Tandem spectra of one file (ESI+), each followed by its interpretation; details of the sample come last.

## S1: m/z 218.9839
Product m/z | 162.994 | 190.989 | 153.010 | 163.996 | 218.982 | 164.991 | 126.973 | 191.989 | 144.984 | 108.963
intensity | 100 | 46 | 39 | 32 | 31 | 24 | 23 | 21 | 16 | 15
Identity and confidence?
Ion formula probably C11H4ClO3+. Retention time: 0.2 min.

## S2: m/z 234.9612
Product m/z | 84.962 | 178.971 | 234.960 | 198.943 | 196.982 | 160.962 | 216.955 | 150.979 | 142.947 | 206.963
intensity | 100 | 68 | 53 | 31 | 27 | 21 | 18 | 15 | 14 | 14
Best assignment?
Reads as inorganic or metal-containing ion. This scan alone may not settle the call. Confidence 0.78. Retention time: 0.2 min.

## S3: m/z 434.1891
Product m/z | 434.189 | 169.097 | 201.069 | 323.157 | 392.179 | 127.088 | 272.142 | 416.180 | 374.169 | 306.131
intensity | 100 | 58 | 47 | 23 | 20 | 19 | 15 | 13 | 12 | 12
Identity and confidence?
C17H32N5O4S2+; most likely C17H31N5O4S2 as [M+H]+. No structure assigned. Confidence 0.84. Retention time: 0.4 min.
Peak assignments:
- 434.189: C17H32N5O4S2+ precursor
- 416.180: C17H30N5O3S2+ loss of H2O
- 392.179: C15H30N5O3S2+ loss of C2H2O
- 374.169: C15H28N5O2S2+ loss of C2H4O2
- 323.157: C12H27N4O2S2+ loss of C5H5NO2
- 306.131: C12H24N3O2S2+ loss of C5H8N2O2
- 272.142: C12H22N3O2S+ loss of C5H10N2O2S
- 201.069: C8H13N2O2S+
- 169.097: C8H13N2O2+

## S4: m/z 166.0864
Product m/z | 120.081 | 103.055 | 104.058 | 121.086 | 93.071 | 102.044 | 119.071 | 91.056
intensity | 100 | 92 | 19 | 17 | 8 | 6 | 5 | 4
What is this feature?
[M+H]+ of C9H11NO2, probably Phenylalanine, NC(Cc1ccccc1)C(=O)O. This scan alone may not settle the call. Confidence 0.88. Retention time: 0.5 min.
Structure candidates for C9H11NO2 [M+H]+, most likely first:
- Phenylalanine, NC(Cc1ccccc1)C(=O)O 0.88
- not listed 0.12
Peak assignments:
- 120.081: C8H10N+ phenylalanine immonium
- 103.055: C8H7+ loss of CH5NO2

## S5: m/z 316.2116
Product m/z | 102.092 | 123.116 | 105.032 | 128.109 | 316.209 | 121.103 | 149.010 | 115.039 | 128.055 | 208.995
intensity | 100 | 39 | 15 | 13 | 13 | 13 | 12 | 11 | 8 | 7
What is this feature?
Ion formula probably C16H30NO5+. Confidence 0.56. Retention time: 2.1 min.
Structure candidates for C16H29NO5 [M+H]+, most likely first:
- COC(=O)CCC(=O)OCCN1C(C)(C)CC(O)CC1(C)C 0.13
- not listed 0.87
Peak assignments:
- 316.209: C16H30NO5+ precursor
- 123.116: C9H15+ loss of C7H15NO5
- 115.039: C5H7O3+
- 102.092: C5H12NO+

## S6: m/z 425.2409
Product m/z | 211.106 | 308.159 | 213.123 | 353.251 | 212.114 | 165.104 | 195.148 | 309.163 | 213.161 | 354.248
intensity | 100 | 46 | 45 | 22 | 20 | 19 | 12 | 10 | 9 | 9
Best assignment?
Ion formula probably C20H33N4O6+. This scan alone may not settle the call. Retention time: 2.5 min.

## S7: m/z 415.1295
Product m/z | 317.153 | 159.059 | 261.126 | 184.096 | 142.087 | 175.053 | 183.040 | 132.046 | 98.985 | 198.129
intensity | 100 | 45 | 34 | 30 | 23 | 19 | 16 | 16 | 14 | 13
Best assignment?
Ion formula probably C14H28N2O8PS+. Confidence 0.59. Retention time: 2.6 min.
Structure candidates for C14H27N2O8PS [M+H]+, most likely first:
- CCC(=O)SCCNC(=O)CCNC(=O)C(O)C(C)(C)COP(=O)(O)O 0.13
- CC(=O)SCCCNC(=O)CCNC(=O)C(O)C(C)(C)COP(=O)(O)O (in silico) 0.09
- not listed 0.78
Peak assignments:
- 317.153: C14H25N2O4S+ loss of H3PO4
- 198.129: C14H16N+
- 184.096: C9H14NO3+
- 159.059: C6H11N2OS+
- 142.087: C7H12NO2+

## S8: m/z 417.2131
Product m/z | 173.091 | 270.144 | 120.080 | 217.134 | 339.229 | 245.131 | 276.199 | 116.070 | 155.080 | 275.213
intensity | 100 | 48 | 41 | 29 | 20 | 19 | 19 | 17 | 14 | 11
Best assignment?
C21H29N4O5+; most likely C21H28N4O5 as [M+H]+. No structure assigned. Retention time: 2.7 min.

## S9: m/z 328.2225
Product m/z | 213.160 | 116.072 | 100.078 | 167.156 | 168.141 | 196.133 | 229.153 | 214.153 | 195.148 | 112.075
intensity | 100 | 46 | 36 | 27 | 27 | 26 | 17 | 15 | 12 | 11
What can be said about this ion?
C16H30N3O4+; most likely C16H29N3O4 as [M+H]+. No structure assigned. This scan alone may not settle the call. Confidence 0.73. Retention time: 2.7 min.
Peak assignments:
- 213.160: C11H21N2O2+ loss of C5H9NO2
- 196.133: C11H18NO2+ loss of C5H12N2O2
- 116.072: C5H10NO2+
- 112.075: C6H10NO+

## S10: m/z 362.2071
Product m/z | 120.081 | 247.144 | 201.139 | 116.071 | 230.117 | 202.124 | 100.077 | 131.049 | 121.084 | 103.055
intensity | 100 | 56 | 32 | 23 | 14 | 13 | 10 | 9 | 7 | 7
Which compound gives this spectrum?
Tentatively Val-Phe-Pro, CC(C)C(N)C(=O)NC(Cc1ccccc1)C(=O)N1CCCC1C(=O)O or a related isomer (C19H27N3O4, [M+H]+). Class: Carboxylic acids and derivatives. Confidence 0.52. Retention time: 2.9 min.
Structure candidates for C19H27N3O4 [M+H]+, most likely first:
- Val-Phe-Pro, CC(C)C(N)C(=O)NC(Cc1ccccc1)C(=O)N1CCCC1C(=O)O 0.07
- Phe-Val-Pro, CC(C)C(NC(=O)C(N)Cc1ccccc1)C(=O)N1CCCC1C(=O)O 0.05
- not listed 0.88
Peak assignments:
- 247.144: C14H19N2O2+ loss of C5H9NO2
- 230.117: C14H16NO2+ loss of C5H12N2O2
- 201.139: C13H17N2+ loss of C6H11NO4
- 131.049: C9H7O+
- 120.081: C8H10N+
- 116.071: C5H10NO2+
- 100.077: C5H10NO+

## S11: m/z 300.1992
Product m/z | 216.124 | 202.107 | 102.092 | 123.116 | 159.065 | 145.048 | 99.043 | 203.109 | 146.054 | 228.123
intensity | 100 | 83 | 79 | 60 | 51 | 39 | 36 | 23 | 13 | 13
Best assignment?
Reads as magnesium adduct ion (MgC12H31NO4Na+). Confidence 0.56. Retention time: 3.0 min.

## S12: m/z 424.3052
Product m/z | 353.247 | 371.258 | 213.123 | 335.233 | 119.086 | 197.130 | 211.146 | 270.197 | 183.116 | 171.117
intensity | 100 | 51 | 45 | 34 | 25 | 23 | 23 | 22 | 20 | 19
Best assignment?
C24H42NO5+; most likely C24H38O5 as [M+NH4]+. No structure assigned. Retention time: 3.0 min.

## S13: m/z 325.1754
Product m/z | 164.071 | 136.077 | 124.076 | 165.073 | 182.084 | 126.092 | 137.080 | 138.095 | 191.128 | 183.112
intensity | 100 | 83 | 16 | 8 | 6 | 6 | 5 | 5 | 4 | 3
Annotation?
C16H25N2O5+; most likely C16H24N2O5 as [M+H]+. No structure assigned. This scan alone may not settle the call. Confidence 0.75. Retention time: 3.1 min.
Peak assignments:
- 164.071: C9H10NO2+ loss of C7H15NO3
- 136.077: C8H10NO+ loss of C8H15NO4
- 126.092: C7H12NO+ loss of C9H13NO4
- 124.076: C7H10NO+

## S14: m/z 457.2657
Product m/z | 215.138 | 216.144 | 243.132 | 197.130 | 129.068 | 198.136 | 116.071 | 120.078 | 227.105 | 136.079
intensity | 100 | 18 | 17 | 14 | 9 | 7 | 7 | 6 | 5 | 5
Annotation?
Ion formula probably C21H37N4O7+. This scan alone may not settle the call. Confidence 0.77. Retention time: 3.1 min.
Peak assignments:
- 215.138: C10H19N2O3+
- 116.071: C5H10NO2+

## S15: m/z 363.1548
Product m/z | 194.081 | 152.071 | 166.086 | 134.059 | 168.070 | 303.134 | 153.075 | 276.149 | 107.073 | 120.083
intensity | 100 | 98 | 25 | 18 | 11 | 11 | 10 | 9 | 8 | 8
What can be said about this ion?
C18H23N2O6+; most likely C18H22N2O6 as [M+H]+. No structure assigned. Confidence 0.73. Retention time: 3.2 min.
Structure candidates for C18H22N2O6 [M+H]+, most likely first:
- CC(=O)OCc1c(COc2c(C)ncc(CO)c2CO)cnc(C)c1O (in silico) 0.06
- CC(=O)OCc1cnc(C)c(O)c1COc1c(C)ncc(CO)c1CO (in silico) 0.05
- not listed 0.89
Peak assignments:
- 303.134: C16H19N2O4+ loss of C2H4O2
- 194.081: C10H12NO3+ loss of C8H11NO3
- 166.086: C9H12NO2+ loss of C9H11NO4
- 152.071: C8H10NO2+
- 134.059: C8H8NO+

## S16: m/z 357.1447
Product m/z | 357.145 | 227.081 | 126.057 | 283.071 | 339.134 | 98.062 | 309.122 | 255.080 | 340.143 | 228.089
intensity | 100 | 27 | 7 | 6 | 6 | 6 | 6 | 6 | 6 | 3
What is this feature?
Mass differences fit H2O to 339.134. Formula: undetermined. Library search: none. Retention time: 3.2 min.

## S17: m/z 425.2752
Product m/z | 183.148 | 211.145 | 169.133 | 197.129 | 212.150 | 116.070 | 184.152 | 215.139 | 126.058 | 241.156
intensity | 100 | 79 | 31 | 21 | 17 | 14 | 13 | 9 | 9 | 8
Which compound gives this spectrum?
C21H37N4O5+; most likely C21H36N4O5 as [M+H]+. No structure assigned. Retention time: 3.3 min.

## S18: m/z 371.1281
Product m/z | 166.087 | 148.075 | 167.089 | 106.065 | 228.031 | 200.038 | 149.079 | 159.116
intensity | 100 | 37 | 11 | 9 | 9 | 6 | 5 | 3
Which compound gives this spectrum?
Low-mass fragments fit 166.087 C9H12NO2+, 106.065 C7H8N+. Formula: undetermined. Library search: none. Retention time: 3.3 min.

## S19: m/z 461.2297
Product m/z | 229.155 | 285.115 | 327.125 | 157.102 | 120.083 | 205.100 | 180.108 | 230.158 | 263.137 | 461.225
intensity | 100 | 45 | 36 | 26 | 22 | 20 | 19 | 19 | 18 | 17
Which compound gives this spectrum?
Ion formula probably C24H33N2O7+. This scan alone may not settle the call. Confidence 0.75. Retention time: 3.3 min.
Peak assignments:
- 461.225: C24H33N2O7+ precursor
- 327.125: C22H17NO2+•
- 229.155: C11H21N2O3+
- 157.102: C12H13+

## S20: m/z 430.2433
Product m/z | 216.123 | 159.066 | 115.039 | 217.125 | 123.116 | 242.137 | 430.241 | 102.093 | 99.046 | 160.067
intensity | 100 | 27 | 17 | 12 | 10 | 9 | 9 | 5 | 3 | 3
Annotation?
Ion formula probably C21H36NO8+. This scan alone may not settle the call. Confidence 0.77. Retention time: 3.4 min.
Peak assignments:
- 430.241: C21H36NO8+ precursor
- 216.123: C10H18NO4+
- 159.066: C7H11O4+
- 115.039: C5H7O3+

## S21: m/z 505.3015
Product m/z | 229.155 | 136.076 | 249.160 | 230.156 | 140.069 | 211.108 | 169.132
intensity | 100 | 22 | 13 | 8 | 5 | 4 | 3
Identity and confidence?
Tentatively CCC(C)C(NC(=O)C1CCCN1C(=O)C(NC(=O)C(N)Cc1ccc(O)cc1)C(C)CC)C(=O)O or a related isomer (C26H40N4O6, [M+H]+). Confidence 0.52. Retention time: 3.4 min.
Structure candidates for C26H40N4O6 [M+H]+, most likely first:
- CCC(C)C(NC(=O)C1CCCN1C(=O)C(NC(=O)C(N)Cc1ccc(O)cc1)C(C)CC)C(=O)O 0.38
- CCC(C)C(NC(=O)C1CCCN1C(=O)C(CC(C)C)NC(=O)C(N)Cc1ccc(O)cc1)C(=O)O (in silico) 0.03
- CCC(C)C(NC(=O)C(N)Cc1ccc(O)cc1)C(=O)N1CCCC1C(=O)NC(CC(C)C)C(=O)O (in silico) 0.03
- not listed 0.56
Peak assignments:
- 249.160: C14H21N2O2+
- 229.155: C11H21N2O3+
- 211.108: C10H15N2O3+
- 136.076: C8H10NO+

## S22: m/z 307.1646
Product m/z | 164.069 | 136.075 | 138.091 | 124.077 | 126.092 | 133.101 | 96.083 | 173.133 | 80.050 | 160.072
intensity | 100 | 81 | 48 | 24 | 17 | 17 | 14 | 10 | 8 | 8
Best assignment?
Ion formula probably C16H23N2O4+. Confidence 0.52. Retention time: 3.4 min.
Peak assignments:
- 173.133: C13H17+ loss of C3H6N2O4
- 138.091: C8H12NO+ loss of C8H11NO3
- 136.075: C8H10NO+ loss of C8H13NO3
- 133.101: C10H13+ loss of C6H10N2O4
- 126.092: C7H12NO+ loss of C9H11NO3
- 124.077: C7H10NO+ loss of C9H13NO3
- 80.050: C5H6N+

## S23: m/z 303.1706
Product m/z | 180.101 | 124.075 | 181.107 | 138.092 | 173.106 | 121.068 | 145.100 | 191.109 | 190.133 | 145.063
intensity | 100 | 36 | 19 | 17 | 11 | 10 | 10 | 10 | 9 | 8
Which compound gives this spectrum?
C17H23N2O3+; most likely C17H22N2O3 as [M+H]+. No structure assigned. This scan alone may not settle the call. Confidence 0.84. Retention time: 3.5 min.
Peak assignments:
- 180.101: C10H14NO2+ loss of C7H9NO
- 138.092: C8H12NO+ loss of C9H11NO2
- 124.075: C7H10NO+ loss of C10H13NO2

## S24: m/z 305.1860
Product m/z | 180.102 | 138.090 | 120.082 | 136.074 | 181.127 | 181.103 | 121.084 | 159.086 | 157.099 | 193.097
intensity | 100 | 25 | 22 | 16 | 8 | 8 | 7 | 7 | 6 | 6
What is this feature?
Ion formula probably C17H25N2O3+. Confidence 0.56. Retention time: 3.6 min.
Peak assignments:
- 193.097: C10H13N2O2+ loss of C7H12O
- 180.102: C10H14NO2+ loss of C7H11NO

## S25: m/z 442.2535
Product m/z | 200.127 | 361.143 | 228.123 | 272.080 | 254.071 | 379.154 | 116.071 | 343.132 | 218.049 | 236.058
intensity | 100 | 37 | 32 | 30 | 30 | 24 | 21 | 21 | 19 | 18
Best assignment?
Ion formula probably C21H36N3O7+. This scan alone may not settle the call. Retention time: 3.6 min.

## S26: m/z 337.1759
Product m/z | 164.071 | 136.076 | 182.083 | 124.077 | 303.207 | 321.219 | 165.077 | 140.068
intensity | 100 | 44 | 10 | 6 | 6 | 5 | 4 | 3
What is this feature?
Low-mass fragments fit 136.076 C8H10NO+. Possible markers: 136.076 (tyrosine immonium). Formula candidates: C17H25N2O5+, score 0.15. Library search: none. Retention time: 3.6 min.

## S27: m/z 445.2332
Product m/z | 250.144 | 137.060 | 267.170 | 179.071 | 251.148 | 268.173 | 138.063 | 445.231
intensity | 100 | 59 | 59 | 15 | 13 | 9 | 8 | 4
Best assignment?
Tentatively JBIR-94, COc1cc(CCC(=O)NCCCCNC(=O)CCc2ccc(O)c(OC)c2)ccc1O (C24H32N2O6, [M+H]+). Confidence 0.67. Retention time: 3.7 min.
Structure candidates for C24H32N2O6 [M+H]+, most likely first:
- JBIR-94, COc1cc(CCC(=O)NCCCCNC(=O)CCc2ccc(O)c(OC)c2)ccc1O 0.67
- not listed 0.33
Peak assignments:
- 445.231: C24H33N2O6+ precursor
- 267.170: C14H23N2O3+ loss of C10H10O3
- 250.144: C14H20NO3+ loss of C10H13NO3
- 179.071: C10H11O3+
- 137.060: C8H9O2+

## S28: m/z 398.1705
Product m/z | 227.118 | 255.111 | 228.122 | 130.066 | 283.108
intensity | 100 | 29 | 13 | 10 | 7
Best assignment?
C21H24N3O5+; most likely C21H23N3O5 as [M+H]+. No structure assigned. Confidence 0.83. Retention time: 3.7 min.
Structure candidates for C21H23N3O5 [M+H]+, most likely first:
- O=C(Cc1c[nH]c2ccccc12)C(=O)N1CCCC1C(=O)N1CCCC1C(=O)O (in silico) 0.21
- not listed 0.79
Peak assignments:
- 283.108: C16H15N2O3+ loss of C5H9NO2
- 227.118: C14H15N2O+ loss of C7H9NO4

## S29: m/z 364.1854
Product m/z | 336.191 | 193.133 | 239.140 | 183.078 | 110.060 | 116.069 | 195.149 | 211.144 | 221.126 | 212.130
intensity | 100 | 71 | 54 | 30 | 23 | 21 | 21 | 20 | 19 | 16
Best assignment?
Mass differences fit CO to 336.191. Formula: undetermined. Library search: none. Retention time: 3.7 min.

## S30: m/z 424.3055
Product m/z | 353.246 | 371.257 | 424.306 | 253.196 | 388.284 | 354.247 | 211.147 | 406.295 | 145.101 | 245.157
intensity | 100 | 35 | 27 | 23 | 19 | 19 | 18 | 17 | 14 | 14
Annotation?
Ion formula C24H42NO5+; adduct and structure open. Retention time: 3.7 min.

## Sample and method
Source: Mus musculus
MS platform: impact
Study design: Mouse caecum tissue extracts were profiled by untargeted LC-MS/MS to study metabolites linked to intestinal FXR agonism and colon cancer. Runs include healthy caecum samples, colorectal cancer samples, solvent blanks, wash runs and standard mixes.
Material: caecum tissue
Extract: methanol-water (1:1)
Method: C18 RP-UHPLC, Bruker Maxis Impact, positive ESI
Health: healthy
Study: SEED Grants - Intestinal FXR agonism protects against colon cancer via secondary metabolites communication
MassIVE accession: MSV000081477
